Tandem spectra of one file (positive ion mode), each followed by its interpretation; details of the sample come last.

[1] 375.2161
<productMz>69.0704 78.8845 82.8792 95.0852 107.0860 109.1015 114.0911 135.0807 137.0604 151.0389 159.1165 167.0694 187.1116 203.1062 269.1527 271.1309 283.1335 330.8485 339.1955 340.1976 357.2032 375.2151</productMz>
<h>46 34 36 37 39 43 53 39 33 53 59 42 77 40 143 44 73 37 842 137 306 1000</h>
By mass alone: 159.1165 C12H15+, 109.1015 C8H13+, 69.0704 C5H9+. Observed at 3.4 min.

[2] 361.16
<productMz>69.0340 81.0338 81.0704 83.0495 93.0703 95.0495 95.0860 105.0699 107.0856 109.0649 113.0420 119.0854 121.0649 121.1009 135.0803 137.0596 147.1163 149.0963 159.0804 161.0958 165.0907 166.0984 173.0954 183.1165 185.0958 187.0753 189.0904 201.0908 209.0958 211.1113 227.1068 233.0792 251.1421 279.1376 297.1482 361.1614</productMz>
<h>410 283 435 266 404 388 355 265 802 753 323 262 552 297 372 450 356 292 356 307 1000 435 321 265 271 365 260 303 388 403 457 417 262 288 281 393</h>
By mass alone: 149.0963 C10H13O+, 121.0649 C8H9O+, 119.0854 C9H11+, 109.0649 C7H9O+, 107.0856 C8H11+, 105.0699 C8H9+, 95.0860 C7H11+, 95.0495 C6H7O+, 93.0703 C7H9+, 83.0495 C5H7O+, 81.0704 C6H9+, 81.0338 C5H5O+, 69.0340 C4H5O+. Observed at 3.2 min.

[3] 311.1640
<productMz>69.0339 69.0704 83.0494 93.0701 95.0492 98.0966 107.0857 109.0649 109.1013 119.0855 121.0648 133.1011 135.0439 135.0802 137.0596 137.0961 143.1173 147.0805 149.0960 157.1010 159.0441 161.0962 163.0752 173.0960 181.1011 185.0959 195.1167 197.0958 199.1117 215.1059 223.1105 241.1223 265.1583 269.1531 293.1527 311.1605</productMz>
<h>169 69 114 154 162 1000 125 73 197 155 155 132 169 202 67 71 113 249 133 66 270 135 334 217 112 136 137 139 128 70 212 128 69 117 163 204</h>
By mass alone: 157.1010 C12H13+, 137.0961 C9H13O+, 133.1011 C10H13+, 121.0648 C8H9O+, 119.0855 C9H11+, 109.1013 C8H13+, 109.0649 C7H9O+, 107.0857 C8H11+, 98.0966 C6H12N+, 95.0492 C6H7O+, 93.0701 C7H9+, 83.0494 C5H7O+, 69.0704 C5H9+, 69.0339 C4H5O+. Observed at 3.3 min.

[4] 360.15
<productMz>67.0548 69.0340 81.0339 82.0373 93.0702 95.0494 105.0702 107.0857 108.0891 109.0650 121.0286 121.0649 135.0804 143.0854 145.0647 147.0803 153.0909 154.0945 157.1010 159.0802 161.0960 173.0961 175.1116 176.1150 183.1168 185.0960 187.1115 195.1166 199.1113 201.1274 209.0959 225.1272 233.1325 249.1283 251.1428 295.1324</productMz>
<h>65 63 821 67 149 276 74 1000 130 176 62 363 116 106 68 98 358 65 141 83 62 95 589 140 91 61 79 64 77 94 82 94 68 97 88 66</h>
By mass alone: 157.1010 C12H13+, 143.0854 C11H11+, 135.0804 C9H11O+, 121.0649 C8H9O+, 109.0650 C7H9O+, 107.0857 C8H11+, 105.0702 C8H9+, 95.0494 C6H7O+, 93.0702 C7H9+, 81.0339 C5H5O+, 69.0340 C4H5O+, 67.0548 C5H7+. Observed at 3.2 min.

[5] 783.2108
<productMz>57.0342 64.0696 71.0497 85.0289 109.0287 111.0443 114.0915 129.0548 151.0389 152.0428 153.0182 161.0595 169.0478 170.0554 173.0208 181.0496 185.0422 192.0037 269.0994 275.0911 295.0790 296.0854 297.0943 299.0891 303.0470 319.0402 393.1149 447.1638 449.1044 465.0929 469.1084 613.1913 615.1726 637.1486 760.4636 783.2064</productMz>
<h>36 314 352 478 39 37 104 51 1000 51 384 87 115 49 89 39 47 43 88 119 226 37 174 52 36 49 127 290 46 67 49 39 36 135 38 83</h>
By mass alone: 129.0548 C6H9O3+, 114.0915 C6H12NO+, 85.0289 C4H5O2+, 71.0497 C4H7O+. Observed at 3.2 min.

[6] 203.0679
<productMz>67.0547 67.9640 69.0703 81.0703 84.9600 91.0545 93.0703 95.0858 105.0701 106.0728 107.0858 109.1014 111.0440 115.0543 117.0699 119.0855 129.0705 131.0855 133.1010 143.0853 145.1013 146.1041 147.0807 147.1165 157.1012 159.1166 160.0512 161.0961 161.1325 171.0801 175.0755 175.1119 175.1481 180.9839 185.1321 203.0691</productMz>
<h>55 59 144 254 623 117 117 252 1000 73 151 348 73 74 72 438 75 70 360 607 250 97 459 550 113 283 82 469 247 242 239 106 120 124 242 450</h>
By mass alone: 131.0855 C10H11+, 119.0855 C9H11+, 117.0699 C9H9+, 111.0440 C6H7O2+, 107.0858 C8H11+, 105.0701 C8H9+, 95.0858 C7H11+, 93.0703 C7H9+, 91.0545 C7H7+, 81.0703 C6H9+, 69.0703 C5H9+, 67.0547 C5H7+. Observed at 3.4 min.

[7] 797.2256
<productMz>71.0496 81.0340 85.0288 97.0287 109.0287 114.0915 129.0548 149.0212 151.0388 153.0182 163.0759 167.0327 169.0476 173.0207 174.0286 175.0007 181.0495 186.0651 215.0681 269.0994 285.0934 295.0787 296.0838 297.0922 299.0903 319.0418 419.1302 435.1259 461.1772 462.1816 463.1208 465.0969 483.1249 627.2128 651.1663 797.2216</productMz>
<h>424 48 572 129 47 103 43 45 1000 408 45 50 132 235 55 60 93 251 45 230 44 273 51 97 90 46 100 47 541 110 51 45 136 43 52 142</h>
By mass alone: 114.0915 C6H12NO+, 97.0287 C5H5O2+, 85.0288 C4H5O2+, 71.0496 C4H7O+. Observed at 3.4 min.

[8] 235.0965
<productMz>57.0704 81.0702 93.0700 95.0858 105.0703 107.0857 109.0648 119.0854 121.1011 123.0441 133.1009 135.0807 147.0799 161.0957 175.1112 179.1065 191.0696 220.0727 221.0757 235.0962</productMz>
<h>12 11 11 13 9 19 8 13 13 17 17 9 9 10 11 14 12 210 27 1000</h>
By mass alone: 133.1009 C10H13+, 123.0441 C7H7O2+, 119.0854 C9H11+, 107.0857 C8H11+, 95.0858 C7H11+, 93.0700 C7H9+, 81.0702 C6H9+, 57.0704 C4H9+. Observed at 3.3 min.

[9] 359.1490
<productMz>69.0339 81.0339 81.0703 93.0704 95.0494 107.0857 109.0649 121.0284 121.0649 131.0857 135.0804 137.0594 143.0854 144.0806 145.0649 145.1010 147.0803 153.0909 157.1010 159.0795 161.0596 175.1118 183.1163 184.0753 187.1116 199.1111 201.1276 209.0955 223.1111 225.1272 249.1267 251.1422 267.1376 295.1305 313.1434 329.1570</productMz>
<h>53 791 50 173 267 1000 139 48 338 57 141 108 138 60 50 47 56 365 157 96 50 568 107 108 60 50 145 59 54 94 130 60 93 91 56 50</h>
By mass alone: 157.1010 C12H13+, 144.0806 C10H10N+, 143.0854 C11H11+, 135.0804 C9H11O+, 131.0857 C10H11+, 121.0649 C8H9O+, 109.0649 C7H9O+, 107.0857 C8H11+, 95.0494 C6H7O+, 93.0704 C7H9+, 81.0703 C6H9+, 81.0339 C5H5O+, 69.0339 C4H5O+. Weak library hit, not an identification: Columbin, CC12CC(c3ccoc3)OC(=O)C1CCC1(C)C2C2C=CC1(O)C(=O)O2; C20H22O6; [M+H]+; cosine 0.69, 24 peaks. Observed at 3.2 min.

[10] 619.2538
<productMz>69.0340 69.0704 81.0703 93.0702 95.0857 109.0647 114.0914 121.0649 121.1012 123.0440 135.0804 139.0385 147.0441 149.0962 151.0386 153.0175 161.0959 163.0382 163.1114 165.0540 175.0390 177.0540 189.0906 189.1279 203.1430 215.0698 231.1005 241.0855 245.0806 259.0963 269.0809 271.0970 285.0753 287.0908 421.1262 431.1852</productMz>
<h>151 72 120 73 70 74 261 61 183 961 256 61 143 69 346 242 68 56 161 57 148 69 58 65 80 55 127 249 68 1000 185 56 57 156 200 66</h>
By mass alone: 149.0962 C10H13O+, 135.0804 C9H11O+, 123.0440 C7H7O2+, 121.0649 C8H9O+, 114.0914 C6H12NO+, 109.0647 C7H9O+, 95.0857 C7H11+, 93.0702 C7H9+, 81.0703 C6H9+, 69.0704 C5H9+, 69.0340 C4H5O+. Observed at 3.3 min.

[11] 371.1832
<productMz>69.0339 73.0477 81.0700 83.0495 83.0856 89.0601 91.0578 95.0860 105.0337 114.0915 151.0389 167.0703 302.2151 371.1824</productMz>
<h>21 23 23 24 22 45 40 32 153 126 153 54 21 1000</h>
By mass alone: 114.0915 C6H12NO+, 95.0860 C7H11+, 89.0601 C4H9O2+, 83.0856 C6H11+, 83.0495 C5H7O+, 81.0700 C6H9+, 69.0339 C4H5O+. Observed at 3.4 min.

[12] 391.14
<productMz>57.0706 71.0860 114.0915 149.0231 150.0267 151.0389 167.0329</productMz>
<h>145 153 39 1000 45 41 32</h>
By mass alone: 71.0860 C5H11+, 57.0706 C4H9+. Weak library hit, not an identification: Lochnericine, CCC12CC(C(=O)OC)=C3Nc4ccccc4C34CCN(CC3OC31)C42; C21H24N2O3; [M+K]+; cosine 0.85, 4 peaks. Observed at 3.2 min.

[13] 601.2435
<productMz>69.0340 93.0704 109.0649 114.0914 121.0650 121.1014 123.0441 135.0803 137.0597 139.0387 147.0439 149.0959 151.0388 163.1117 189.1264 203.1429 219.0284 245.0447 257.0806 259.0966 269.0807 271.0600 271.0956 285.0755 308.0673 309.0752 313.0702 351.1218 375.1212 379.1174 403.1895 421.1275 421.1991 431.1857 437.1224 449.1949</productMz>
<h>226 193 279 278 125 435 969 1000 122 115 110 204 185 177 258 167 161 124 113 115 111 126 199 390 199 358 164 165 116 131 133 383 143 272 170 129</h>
By mass alone: 123.0441 C7H7O2+, 121.0650 C8H9O+, 114.0914 C6H12NO+, 109.0649 C7H9O+, 93.0704 C7H9+, 69.0340 C4H5O+. Observed at 3.2 min.

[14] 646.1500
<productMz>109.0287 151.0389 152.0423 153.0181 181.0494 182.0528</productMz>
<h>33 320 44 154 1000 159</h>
Ion formula probably C30H29O16+. What was isolated is the M+1 isotope of that ion. Observed at 3.4 min.

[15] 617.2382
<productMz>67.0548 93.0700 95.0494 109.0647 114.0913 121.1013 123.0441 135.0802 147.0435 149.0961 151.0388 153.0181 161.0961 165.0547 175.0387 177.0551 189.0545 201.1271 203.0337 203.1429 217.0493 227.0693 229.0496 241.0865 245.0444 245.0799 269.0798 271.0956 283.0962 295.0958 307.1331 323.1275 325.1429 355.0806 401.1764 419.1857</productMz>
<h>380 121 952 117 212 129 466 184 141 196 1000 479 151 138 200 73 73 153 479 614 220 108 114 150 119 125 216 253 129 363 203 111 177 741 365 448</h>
By mass alone: 149.0961 C10H13O+, 123.0441 C7H7O2+, 114.0913 C6H12NO+, 109.0647 C7H9O+, 95.0494 C6H7O+, 93.0700 C7H9+, 67.0548 C5H7+. Observed at 3.4 min.

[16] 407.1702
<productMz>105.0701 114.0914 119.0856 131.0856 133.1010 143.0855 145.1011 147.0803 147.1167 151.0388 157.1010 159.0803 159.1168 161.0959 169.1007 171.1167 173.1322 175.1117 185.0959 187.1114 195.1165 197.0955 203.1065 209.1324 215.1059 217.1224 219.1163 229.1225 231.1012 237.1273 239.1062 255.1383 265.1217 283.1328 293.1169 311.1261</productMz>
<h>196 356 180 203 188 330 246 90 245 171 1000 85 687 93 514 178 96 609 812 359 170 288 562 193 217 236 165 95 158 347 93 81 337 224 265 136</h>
By mass alone: 173.1322 C13H17+, 171.1167 C13H15+, 159.1168 C12H15+, 157.1010 C12H13+, 147.1167 C11H15+, 145.1011 C11H13+, 143.0855 C11H11+, 133.1010 C10H13+, 131.0856 C10H11+, 119.0856 C9H11+, 114.0914 C6H12NO+, 105.0701 C8H9+. Observed at 3.2 min.

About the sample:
Sample origin: Euphorbiaceae
Instrument: Q-Exactive Plus
Study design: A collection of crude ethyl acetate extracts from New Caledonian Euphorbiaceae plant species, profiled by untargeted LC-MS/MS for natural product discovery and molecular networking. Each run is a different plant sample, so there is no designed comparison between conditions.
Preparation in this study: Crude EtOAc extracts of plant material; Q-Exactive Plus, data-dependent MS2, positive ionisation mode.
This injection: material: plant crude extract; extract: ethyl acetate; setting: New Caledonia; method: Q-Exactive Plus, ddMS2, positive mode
Study: New Caledonian Euphorbiaceae part1
MassIVE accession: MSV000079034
